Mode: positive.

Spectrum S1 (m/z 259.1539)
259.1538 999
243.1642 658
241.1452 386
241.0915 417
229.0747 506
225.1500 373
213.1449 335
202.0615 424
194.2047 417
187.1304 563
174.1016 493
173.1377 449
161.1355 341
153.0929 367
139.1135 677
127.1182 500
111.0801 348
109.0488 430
Tentative composition C13H23O5+. This spectrum alone may not be enough to confirm it. Some main peaks are unassigned, so the spectrum may be mixed. RT = 3.5 min

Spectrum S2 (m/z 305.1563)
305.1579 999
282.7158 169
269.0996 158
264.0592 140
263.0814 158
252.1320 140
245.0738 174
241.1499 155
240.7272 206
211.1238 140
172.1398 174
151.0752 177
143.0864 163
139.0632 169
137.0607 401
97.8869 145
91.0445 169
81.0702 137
The ion is C12H26NaO7+. Another ion of the same compound would help confirm this. RT = 2.1 min

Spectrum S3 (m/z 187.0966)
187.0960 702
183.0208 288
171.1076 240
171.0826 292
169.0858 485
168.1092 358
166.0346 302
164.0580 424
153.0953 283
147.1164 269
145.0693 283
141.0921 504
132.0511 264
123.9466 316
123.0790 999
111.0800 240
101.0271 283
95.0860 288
Likely formula C9H14O4 ([M+H]+, ion C9H15O4+). Some main peaks are unassigned, so the spectrum may be mixed. RT = 2.5 min

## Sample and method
Organism: Homo sapiens
Acquired on: maXis
Preparation in this study: Moist swabs (50% ethanol) extracted in ethanol-water 1:1; reverse phase C18 LC, positive electrospray on a maXis Impact HD QTOF; amitriptyline as internal standard.
Method: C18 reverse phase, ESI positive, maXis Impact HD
Material: swab of wallet front
Extract: ethanol-water (1:1)
Study: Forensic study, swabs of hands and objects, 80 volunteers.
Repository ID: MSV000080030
